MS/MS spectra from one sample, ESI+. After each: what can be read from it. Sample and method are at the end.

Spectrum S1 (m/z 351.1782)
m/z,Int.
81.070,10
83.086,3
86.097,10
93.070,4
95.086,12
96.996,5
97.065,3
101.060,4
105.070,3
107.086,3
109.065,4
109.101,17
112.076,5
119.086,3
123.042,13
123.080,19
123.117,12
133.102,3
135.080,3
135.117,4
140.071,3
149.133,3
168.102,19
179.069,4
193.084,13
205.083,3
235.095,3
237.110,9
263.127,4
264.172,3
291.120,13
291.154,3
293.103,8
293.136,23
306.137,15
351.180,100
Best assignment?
Small ions: 149.133 C11H17+, 140.071 C7H10NO2+, 135.117 C10H15+, 133.102 C10H13+, 123.117 C9H15+, 119.086 C9H11+, 112.076 C6H10NO+, 109.101 C8H13+, 107.086 C8H11+, 105.070 C8H9+, 101.060 C5H9O2+, 97.065 C6H9O+, 95.086 C7H11+, 93.070 C7H9+, 86.097 C5H12N+, 83.086 C6H11+, 81.070 C6H9+. Observed at 14.0 min.

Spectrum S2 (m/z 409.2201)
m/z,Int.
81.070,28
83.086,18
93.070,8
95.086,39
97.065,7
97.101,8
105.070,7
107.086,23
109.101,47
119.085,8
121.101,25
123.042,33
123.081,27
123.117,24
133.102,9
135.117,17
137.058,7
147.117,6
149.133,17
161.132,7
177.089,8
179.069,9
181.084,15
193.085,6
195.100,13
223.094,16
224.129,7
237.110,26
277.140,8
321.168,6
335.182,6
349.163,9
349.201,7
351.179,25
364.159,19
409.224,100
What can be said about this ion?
Mass differences fit C2H4O2 to 349.201. Small ions: 161.132 C12H17+, 149.133 C11H17+, 147.117 C11H15+, 135.117 C10H15+, 133.102 C10H13+, 123.117 C9H15+, 121.101 C9H13+, 119.085 C9H11+, 109.101 C8H13+, 107.086 C8H11+, 105.070 C8H9+, 97.101 C7H13+, 97.065 C6H9O+, 95.086 C7H11+, 93.070 C7H9+, 83.086 C6H11+, 81.070 C6H9+. Formula candidates: C20H34NaO7+ 0.22. Observed at 13.7 min.

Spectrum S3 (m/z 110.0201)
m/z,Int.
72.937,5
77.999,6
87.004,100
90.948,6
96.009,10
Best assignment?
Reads as magnesium adduct ion (MgC2H4N3O+). Observed at 14.0 min.

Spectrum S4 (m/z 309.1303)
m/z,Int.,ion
81.070,5,C6H9+
83.050,1,C5H7O+
83.086,2,C6H11+
91.054,1,C7H7+
93.070,2,C7H9+
95.086,7,C7H11+
97.065,2,C6H9O+
107.086,6,C8H11+
109.065,4,C7H9O+
109.101,8,C8H13+
111.044,1,C6H7O2+
119.086,2,C9H11+
121.101,6,C9H13+
123.081,12,C8H11O+
123.117,4,C9H15+
125.021,4,C4H6NaO3+
125.096,1,C8H13O+
133.102,4,C10H13+
135.080,1,C9H11O+
135.117,1,C10H15+
137.096,1,C9H13O+
137.133,2,C10H17+
149.133,1,C11H17+
153.055,1,C8H9O3+
161.097,1,C11H13O+
163.074,6,C8H12NaO2+
165.090,2,C10H13O2+
169.048,6,C6H10NaO4+
207.099,7,C10H16NaO3+
221.115,6,C11H18NaO3+
251.090,7,C11H16NaO5+
251.126,6,C12H20NaO4+
291.124,1,
291.161,1,
291.196,2,
309.131,100,C14H22NaO6+ precursor
What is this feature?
Tentative composition C14H22NaO6+. A better scan would help confirm this. Observed at 13.8 min.

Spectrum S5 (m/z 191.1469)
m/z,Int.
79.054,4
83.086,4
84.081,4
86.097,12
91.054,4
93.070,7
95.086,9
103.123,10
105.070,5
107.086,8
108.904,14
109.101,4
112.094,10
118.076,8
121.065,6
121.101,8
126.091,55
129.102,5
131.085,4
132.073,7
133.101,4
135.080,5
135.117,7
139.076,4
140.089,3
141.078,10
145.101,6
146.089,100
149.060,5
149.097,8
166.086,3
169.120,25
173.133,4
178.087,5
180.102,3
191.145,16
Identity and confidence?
Mass differences fit C2H7N to 146.089. Observed at 13.7 min.

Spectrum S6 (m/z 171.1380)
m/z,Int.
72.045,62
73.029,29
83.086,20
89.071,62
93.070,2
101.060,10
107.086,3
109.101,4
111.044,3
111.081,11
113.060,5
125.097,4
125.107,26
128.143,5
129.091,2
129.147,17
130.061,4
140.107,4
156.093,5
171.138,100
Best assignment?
Composition C10H19O2+; not identified further. Observed at 13.8 min.

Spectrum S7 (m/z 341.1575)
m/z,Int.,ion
81.070,3,C6H9+
93.070,3,C7H9+
95.086,6,C7H11+
97.065,8,C6H9O+
101.060,2,C5H9O2+
105.070,2,C8H9+
107.086,2,C8H11+
109.065,2,C7H9O+
109.102,6,C8H13+
111.081,2,C7H11O+
115.076,2,C6H11O2+
121.063,3,C6H10NaO+
121.102,6,C9H13+
123.042,8,C5H8NaO2+
123.080,5,C8H11O+
133.101,2,C10H13+
137.059,5,
137.097,2,C9H13O+
139.037,2,C5H8NaO3+
139.111,2,C9H15O+
149.133,2,C11H17+
163.074,2,
167.070,2,C9H11O3+
181.084,8,C8H14NaO3+
183.063,13,C7H12NaO4+
193.084,2,C9H14NaO3+
197.079,12,C8H14NaO4+
209.079,28,C9H14NaO4+
211.094,2,C9H16NaO4+
223.095,2,C10H16NaO4+
235.131,2,C12H20NaO3+
237.111,2,C11H18NaO4+
253.141,9,C12H22NaO4+
267.120,2,C12H20NaO5+
323.146,2,C15H24NaO6+
341.158,100,C15H26NaO7+ precursor
Annotation?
Tentative composition C15H26NaO7+. Observed at 13.6 min.

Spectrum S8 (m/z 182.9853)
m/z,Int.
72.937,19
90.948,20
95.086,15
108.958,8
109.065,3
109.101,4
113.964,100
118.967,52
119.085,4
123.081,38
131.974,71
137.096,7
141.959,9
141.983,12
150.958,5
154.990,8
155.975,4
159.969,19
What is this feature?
Likely inorganic or metal-containing ion. Observed at 13.8 min.

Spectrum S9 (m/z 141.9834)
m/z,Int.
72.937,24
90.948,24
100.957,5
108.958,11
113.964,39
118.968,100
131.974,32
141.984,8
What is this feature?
Likely inorganic or metal-containing ion. Observed at 13.7 min.

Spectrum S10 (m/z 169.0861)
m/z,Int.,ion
79.054,13,C6H7+
81.070,57,C6H9+
95.086,9,C7H11+
109.065,100,C7H9O+
109.101,5,
111.044,18,C6H7O2+
111.081,4,
113.060,4,C6H9O2+
123.081,64,C8H11O+
123.117,6,
126.092,20,
126.128,5,
127.075,8,C7H11O2+
141.091,4,
146.089,4,
169.086,6,C9H13O3+ precursor
What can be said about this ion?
Ion C9H13O3+, likely [M+H]+ of C9H12O3; structure open. Observed at 13.9 min.
Ranked candidates for C9H12O3 [M+H]+: 3-methyl-2-(3-oxobutyl)-2H-furan-5-one, CC(=O)CCC1OC(=O)C=C1C (0.27); 3,5-dimethyl-5-(2-oxopropyl)furan-2-one, CC(=O)CC1(C)C=C(C)C(=O)O1 (0.14); CC(=O)CCC1=C(C)COC1=O (in silico) (0.05); other (0.54)

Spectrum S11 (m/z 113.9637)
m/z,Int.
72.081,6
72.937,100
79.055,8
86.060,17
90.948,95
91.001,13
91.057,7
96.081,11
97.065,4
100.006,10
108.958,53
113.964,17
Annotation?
Reads as iron adduct ion (FeC2H4NO+). Observed at 13.7 min.

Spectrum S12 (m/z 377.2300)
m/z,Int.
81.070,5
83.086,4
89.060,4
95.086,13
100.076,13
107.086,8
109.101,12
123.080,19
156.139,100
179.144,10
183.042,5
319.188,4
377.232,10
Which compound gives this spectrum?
Tentative composition C20H34NaO5+. This ion alone may not settle the call. Observed at 14.0 min.

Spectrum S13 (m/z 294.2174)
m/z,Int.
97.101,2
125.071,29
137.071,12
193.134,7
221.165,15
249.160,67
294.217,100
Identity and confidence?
Mass differences fit C2H7N to 249.160. Formula candidates: C16H28N3O2+ 0.90. The first would be C16H27N3O2 as [M+H]+. If C16H28N3O2+: assigned ions: 249.160 C14H21N2O2+, 221.165 C13H21N2O+, 193.134 C11H17N2O+, 137.071 C7H9N2O+, 125.071 C6H9N2O+. Observed at 14.0 min.

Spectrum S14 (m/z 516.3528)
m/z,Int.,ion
71.086,30,C5H11+
85.101,15,C6H13+
87.044,55,C4H7O2+
89.060,19,
91.054,4,
93.070,6,C7H9+
95.086,4,C7H11+
103.039,100,C4H7O3+
105.070,4,
107.086,7,C8H11+
109.101,5,C8H13+
113.060,3,
119.086,4,
121.065,39,C8H9O+
121.102,4,C9H13+
123.081,5,C8H11O+
131.070,35,C6H11O3+
133.086,16,
135.080,35,C9H11O+
147.066,6,C6H11O4+
147.080,4,
149.096,13,C10H13O+
165.091,18,C10H13O2+
175.097,6,C8H15O4+
179.107,14,C11H15O2+
209.118,7,C12H17O3+
241.144,36,C13H21O4+
247.129,3,
247.206,13,C17H27O+
271.154,4,
291.232,18,C19H31O2+
309.170,11,
373.187,26,C18H29O8+
400.826,3,
447.345,12,
498.368,4,
Best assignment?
[M+NH4]+ of C27H46O8; a weak lead is CCCCCCCCCc1ccc(OCCOCCOCCOCCOCCOCC(=O)O)cc1 or something close to it. Observed at 13.9 min.
Ranked candidates for C27H46O8 [M+NH4]+: CCCCCCCCCc1ccc(OCCOCCOCCOCCOCCOCC(=O)O)cc1 (0.42); CCC(C)CCC(CC)c1ccc(OCCOCCOCCOCCOCCOCC(=O)O)cc1 (0.08); other (0.50)

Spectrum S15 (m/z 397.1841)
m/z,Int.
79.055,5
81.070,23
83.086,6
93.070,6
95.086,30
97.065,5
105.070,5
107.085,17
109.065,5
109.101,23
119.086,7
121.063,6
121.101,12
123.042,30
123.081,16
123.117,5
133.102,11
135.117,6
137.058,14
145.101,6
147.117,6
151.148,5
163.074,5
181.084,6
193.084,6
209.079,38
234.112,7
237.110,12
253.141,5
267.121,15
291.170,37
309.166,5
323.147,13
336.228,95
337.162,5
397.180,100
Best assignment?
Small ions: 151.148 C11H19+, 147.117 C11H15+, 145.101 C11H13+, 135.117 C10H15+, 133.102 C10H13+, 123.117 C9H15+, 121.101 C9H13+, 119.086 C9H11+, 109.101 C8H13+, 109.065 C7H9O+, 107.085 C8H11+, 105.070 C8H9+, 97.065 C6H9O+, 95.086 C7H11+, 93.070 C7H9+, 83.086 C6H11+, 81.070 C6H9+. Observed at 13.6 min.

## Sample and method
Mass spectrometer: Q Exactive
Method: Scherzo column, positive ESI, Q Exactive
Run type: blank
Dataset: Tomato Endophyte Positive Mode
Keywords: Tomato, Endophyte
